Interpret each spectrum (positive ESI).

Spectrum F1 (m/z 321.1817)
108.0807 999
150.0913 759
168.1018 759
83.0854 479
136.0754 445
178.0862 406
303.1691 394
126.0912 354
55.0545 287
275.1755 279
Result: Likely formula C17H24N2O4 ([M+H]+, ion C17H25N2O4+). Eluted at 298 s.
Annotated peaks: 303.1691 = C17H23N2O3+ (loss of H2O) | 275.1755 = C16H23N2O2+ (loss of CH2O2) | 178.0862 = C10H12NO2+ | 168.1018 = C9H14NO2+ | 150.0913 = C9H12NO+ | 136.0754 = C8H10NO+ | 126.0912 = C7H12NO+ | 108.0807 = C7H10N+ | 83.0854 = C6H11+ | 55.0545 = C4H7+

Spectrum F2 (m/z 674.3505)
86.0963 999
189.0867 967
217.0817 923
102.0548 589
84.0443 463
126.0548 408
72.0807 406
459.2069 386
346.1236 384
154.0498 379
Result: Tentative composition C32H48N7O9+. Another ion of the same compound would help confirm this. Eluted at 240 s.
Annotated peaks: 217.0817 = C8H13N2O5+ | 189.0867 = C7H13N2O4+ | 154.0498 = C7H8NO3+ | 126.0548 = C6H8NO2+ | 102.0548 = C4H8NO2+ | 86.0963 = C5H12N+ | 84.0443 = C4H6NO+ | 72.0807 = C4H10N+

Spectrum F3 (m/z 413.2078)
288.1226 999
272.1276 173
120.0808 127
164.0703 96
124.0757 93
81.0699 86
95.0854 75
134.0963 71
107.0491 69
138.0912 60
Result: Tentative composition C23H29N2O5+. A better scan would help confirm this. Eluted at 309 s.
Annotated peaks: 288.1226 = C16H18NO4+ | 272.1276 = C16H18NO3+ | 164.0703 = C9H10NO2+ | 138.0912 = C8H12NO+ | 134.0963 = C9H12N+ | 124.0757 = C7H10NO+ | 120.0808 = C8H10N+ | 107.0491 = C7H7O+ | 95.0854 = C7H11+ | 81.0699 = C6H9+

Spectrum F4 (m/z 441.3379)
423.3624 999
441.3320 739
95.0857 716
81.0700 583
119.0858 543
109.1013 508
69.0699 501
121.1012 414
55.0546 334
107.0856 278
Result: Fragments with one fitting formula: 121.1012 C9H13+, 119.0858 C9H11+, 109.1013 C8H13+, 107.0856 C8H11+, 95.0857 C7H11+, 81.0700 C6H9+, 69.0699 C5H9+, 55.0546 C4H7+. Eluted at 515 s.

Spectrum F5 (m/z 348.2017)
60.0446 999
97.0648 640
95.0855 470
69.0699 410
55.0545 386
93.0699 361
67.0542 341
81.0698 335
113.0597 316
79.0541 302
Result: Formula candidates: C16H30NO7+, score 0.89. If C16H30NO7+: fragment formulas: 113.0597 C6H9O2+, 97.0648 C6H9O+, 95.0855 C7H11+, 93.0699 C7H9+, 81.0698 C6H9+, 79.0541 C6H7+, 69.0699 C5H9+, 67.0542 C5H7+, 55.0545 C4H7+. Eluted at 316 s.

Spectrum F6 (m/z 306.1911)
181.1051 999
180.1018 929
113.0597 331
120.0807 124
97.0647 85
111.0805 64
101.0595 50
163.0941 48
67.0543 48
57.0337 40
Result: Tentative composition C14H28NO6+. Some main peaks are unassigned, so the spectrum may be mixed. Eluted at 312 s.

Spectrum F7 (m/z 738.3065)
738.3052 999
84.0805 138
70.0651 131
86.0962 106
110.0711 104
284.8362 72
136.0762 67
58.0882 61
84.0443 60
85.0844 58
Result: Likely formula C30H49N7O12 ([M+K]+, ion C30H49KN7O12+). Another ion of the same compound would help confirm this. Eluted at 223 s.
Annotated peaks: 738.3052 = precursor | 136.0762 = C8H10NO+ | 110.0711 = C5H8N3+ | 86.0962 = C5H12N+ | 84.0805 = C5H10N+ | 84.0443 = C4H6NO+ | 70.0651 = C4H8N+

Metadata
Organism: Mus musculus
Instrument: Q Exactive
Study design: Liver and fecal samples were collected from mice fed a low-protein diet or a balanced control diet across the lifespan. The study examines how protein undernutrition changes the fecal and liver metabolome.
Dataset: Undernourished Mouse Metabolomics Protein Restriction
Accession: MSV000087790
